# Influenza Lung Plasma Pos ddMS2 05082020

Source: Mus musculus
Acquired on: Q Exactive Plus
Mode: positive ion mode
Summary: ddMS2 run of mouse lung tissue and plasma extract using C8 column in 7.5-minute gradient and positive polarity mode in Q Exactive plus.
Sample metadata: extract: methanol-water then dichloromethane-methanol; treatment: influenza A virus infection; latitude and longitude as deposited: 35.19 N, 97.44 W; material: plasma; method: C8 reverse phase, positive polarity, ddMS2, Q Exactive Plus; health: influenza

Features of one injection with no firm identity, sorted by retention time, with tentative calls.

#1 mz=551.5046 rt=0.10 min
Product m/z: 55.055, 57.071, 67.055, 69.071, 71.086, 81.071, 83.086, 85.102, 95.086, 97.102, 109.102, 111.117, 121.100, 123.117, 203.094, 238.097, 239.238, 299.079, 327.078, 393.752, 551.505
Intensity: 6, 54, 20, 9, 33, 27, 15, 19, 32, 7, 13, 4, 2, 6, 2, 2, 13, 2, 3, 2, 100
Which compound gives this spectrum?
Tentative composition C35H67O4+.
Annotated peaks: m/z 55.055 C4H7+ | m/z 57.071 C4H9+ | m/z 67.055 C5H7+ | m/z 69.071 C5H9+ | m/z 71.086 C5H11+ | m/z 81.071 C6H9+ | m/z 83.086 C6H11+ | m/z 85.102 C6H13+ | m/z 95.086 C7H11+ | m/z 97.102 C7H13+ | m/z 109.102 C8H13+ | m/z 111.117 C8H15+ | m/z 123.117 C9H15+ | m/z 239.238 C16H31O+ | m/z 551.505 C35H67O4+ (precursor)

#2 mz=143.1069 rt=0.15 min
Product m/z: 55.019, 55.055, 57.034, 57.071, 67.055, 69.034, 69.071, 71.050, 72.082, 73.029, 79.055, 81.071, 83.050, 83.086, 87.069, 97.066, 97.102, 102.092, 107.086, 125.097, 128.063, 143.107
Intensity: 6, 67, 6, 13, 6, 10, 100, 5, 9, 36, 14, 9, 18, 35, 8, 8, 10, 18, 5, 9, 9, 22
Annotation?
Likely formula C8H14O2 ([M+H]+, ion C8H15O2+). (p = 0.74).
Annotated peaks: m/z 55.019 C3H3O+ (loss of C5H12O) | m/z 55.055 C4H7+ (loss of C4H8O2) | m/z 57.034 C3H5O+ (loss of C5H10O) | m/z 57.071 C4H9+ (loss of C4H6O2) | m/z 67.055 C5H7+ (loss of C3H8O2) | m/z 69.034 C4H5O+ (loss of C4H10O) | m/z 69.071 C5H9+ (loss of C3H6O2) | m/z 71.050 C4H7O+ (loss of C4H8O) | m/z 73.029 C3H5O2+ (loss of C5H10) | m/z 79.055 C6H7+ (loss of C2H8O2) | m/z 81.071 C6H9+ (loss of C2H6O2) | m/z 83.050 C5H7O+ (loss of C3H8O) | m/z 83.086 C6H11+ (loss of C2H4O2) | m/z 97.066 C6H9O+ (loss of C2H6O) | m/z 97.102 C7H13+ (loss of CH2O2) | m/z 107.086 C8H11+ (loss of 2 H2O) | m/z 125.097 C8H13O+ (loss of H2O) | m/z 143.107 C8H15O2+ (precursor)
Possible structures for C8H14O2 [M+H]+ (probability): gamma-Octanolactone, CCCCC1CCC(=O)O1 0.21 | CCCC1CCCC(=O)O1 0.15 | 5-butan-2-yloxolan-2-one, CCC(C)C1CCC(=O)O1 0.03 | something else 0.61

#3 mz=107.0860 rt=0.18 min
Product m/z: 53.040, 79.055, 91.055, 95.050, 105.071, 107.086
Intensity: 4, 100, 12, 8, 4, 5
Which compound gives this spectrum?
Tentative composition C8H11+. (p = 0.82).
Annotated peaks: m/z 79.055 C6H7+ (loss of C2H4) | m/z 91.055 C7H7+ (loss of CH4) | m/z 107.086 C8H11+ (precursor)

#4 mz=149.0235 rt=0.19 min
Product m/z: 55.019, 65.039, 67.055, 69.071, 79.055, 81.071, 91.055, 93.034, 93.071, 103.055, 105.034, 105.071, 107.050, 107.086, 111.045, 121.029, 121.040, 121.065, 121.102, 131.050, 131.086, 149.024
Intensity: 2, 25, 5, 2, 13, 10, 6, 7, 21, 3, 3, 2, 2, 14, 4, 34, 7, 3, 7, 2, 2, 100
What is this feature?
Composition C8H5O3+; not identified further.

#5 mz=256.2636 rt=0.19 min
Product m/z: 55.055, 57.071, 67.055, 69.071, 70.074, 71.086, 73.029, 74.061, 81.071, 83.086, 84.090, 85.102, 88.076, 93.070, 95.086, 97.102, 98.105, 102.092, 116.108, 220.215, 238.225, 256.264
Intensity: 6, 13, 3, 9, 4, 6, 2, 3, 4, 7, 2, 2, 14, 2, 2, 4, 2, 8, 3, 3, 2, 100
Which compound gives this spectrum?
[M+H]+ of C16H33NO; a weak lead is Palmitamide, CCCCCCCCCCCCCCCC(N)=O or something close to it. (p = 0.58).
Annotated peaks: m/z 55.055 C4H7+ | m/z 57.071 C4H9+ | m/z 67.055 C5H7+ | m/z 69.071 C5H9+ | m/z 71.086 C5H11+ | m/z 74.061 C3H8NO+ | m/z 81.071 C6H9+ | m/z 83.086 C6H11+ | m/z 85.102 C6H13+ | m/z 88.076 C4H10NO+ | m/z 93.070 C7H9+ | m/z 95.086 C7H11+ | m/z 97.102 C7H13+ | m/z 102.092 C5H12NO+ | m/z 116.108 C6H14NO+ | m/z 256.264 C16H34NO+ (precursor)
Possible structures for C16H33NO [M+H]+ (probability): Palmitamide, CCCCCCCCCCCCCCCC(N)=O 0.58 | something else 0.42

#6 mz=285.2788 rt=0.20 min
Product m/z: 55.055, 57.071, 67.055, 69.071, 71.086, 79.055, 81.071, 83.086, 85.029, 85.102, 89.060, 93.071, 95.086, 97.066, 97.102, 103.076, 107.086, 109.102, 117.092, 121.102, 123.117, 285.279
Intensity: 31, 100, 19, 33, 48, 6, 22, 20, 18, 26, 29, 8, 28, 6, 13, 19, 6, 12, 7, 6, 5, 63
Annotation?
[M+H]+ of C18H36O2; a weak lead is stearic acid, CCCCCCCCCCCCCCCCCC(=O)O or something close to it. Likely class: Fatty Acyls. (p = 0.51).
Annotated peaks: m/z 55.055 C4H7+ | m/z 57.071 C4H9+ | m/z 67.055 C5H7+ | m/z 69.071 C5H9+ | m/z 71.086 C5H11+ | m/z 79.055 C6H7+ | m/z 81.071 C6H9+ | m/z 83.086 C6H11+ | m/z 85.102 C6H13+ | m/z 93.071 C7H9+ | m/z 95.086 C7H11+ | m/z 97.066 C6H9O+ | m/z 97.102 C7H13+ | m/z 103.076 C5H11O2+ | m/z 107.086 C8H11+ | m/z 109.102 C8H13+ | m/z 117.092 C6H13O2+ | m/z 121.102 C9H13+ | m/z 123.117 C9H15+ | m/z 285.279 C18H37O2+ (precursor)
Possible structures for C18H36O2 [M+H]+ (probability): stearic acid, CCCCCCCCCCCCCCCCCC(=O)O 0.51 | ethyl hexadecanoate, CCCCCCCCCCCCCCCC(=O)OCC 0.06 | something else 0.43

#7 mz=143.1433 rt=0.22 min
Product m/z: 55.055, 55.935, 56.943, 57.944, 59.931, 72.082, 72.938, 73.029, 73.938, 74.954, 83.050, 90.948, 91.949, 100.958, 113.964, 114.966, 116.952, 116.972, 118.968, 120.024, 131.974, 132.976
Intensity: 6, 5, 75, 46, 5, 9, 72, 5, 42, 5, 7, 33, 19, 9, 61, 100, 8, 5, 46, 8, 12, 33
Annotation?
Likely inorganic or metal-containing ion. (p = 0.80)

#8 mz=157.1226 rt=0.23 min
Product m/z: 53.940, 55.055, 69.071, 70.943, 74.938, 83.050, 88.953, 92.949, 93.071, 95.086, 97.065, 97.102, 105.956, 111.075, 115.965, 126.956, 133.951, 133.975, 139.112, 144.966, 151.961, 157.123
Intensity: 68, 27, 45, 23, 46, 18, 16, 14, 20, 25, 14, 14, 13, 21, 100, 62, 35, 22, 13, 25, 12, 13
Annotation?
Tentative composition C9H17O2+. Some main peaks are unassigned, so the spectrum may be mixed.

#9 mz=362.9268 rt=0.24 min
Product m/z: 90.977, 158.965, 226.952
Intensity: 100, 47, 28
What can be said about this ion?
Likely inorganic or metal-containing ion. (p = 0.80)

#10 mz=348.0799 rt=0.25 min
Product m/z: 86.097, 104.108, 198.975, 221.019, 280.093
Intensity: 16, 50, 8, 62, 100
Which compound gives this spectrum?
Fragments with one fitting formula: 104.108 C5H14NO+, 86.097 C5H12N+. Formula: undetermined. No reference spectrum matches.

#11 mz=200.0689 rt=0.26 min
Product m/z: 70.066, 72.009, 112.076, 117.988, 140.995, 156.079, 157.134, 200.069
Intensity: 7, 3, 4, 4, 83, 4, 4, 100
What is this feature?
Precursor loses C3H9N to 140.995. Fragments with one fitting formula: 112.076 C6H10NO+, 70.066 C4H8N+. Formula: undetermined. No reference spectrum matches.

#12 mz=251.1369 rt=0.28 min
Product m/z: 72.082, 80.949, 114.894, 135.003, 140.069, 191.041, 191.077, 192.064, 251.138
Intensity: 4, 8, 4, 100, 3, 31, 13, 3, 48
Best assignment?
Composition C11H20N2NaO3+; not identified further. Another ion of the same compound would help confirm this. Some main peaks are unassigned, so the spectrum may be mixed.

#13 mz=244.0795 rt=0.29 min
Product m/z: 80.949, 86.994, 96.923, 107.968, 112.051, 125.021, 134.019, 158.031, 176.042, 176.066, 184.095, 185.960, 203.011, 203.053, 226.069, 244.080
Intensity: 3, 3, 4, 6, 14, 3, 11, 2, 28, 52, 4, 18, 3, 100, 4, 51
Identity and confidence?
Tentative composition C8H15NNaO6+. This scan alone may not settle the call.

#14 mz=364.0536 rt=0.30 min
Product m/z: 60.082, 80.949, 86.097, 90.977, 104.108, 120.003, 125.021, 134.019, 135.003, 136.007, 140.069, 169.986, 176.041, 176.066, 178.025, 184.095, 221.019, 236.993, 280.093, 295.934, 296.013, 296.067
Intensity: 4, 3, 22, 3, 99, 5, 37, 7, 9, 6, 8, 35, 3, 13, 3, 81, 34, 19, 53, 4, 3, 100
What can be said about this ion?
Tentative composition C9H21KNNaO8P+. Another ion of the same compound would help confirm this. (p = 0.84).
Annotated peaks: m/z 86.097 C5H12N+ | m/z 104.108 C5H14NO+ | m/z 140.069 C5H11NNaO2+ | m/z 184.095 C7H15NNaO3+ | m/z 221.019 C5H11NaO6P+ | m/z 236.993 C5H11KO6P+ | m/z 280.093 C8H20NNaO6P+ (loss of CHKO2)

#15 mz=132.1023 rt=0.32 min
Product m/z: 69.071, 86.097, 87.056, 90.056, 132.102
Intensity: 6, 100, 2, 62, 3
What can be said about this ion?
[M+H]+ of C6H13NO2; a weak lead is Leucine, CC(C)CC(N)C(=O)O or something close to it. Likely class: Carboxylic acids and derivatives. (p = 0.55).
Annotated peaks: m/z 69.071 C5H9+ (loss of CH5NO2) | m/z 86.097 C5H12N+ (loss of CH2O2) | m/z 90.056 C3H8NO2+ (loss of C3H6) | m/z 132.102 C6H14NO2+ (precursor)
Possible structures for C6H13NO2 [M+H]+ (probability): Leucine, CC(C)CC(N)C(=O)O 0.55 | Isoleucine, CCC(C)C(N)C(=O)O 0.06 | something else 0.39
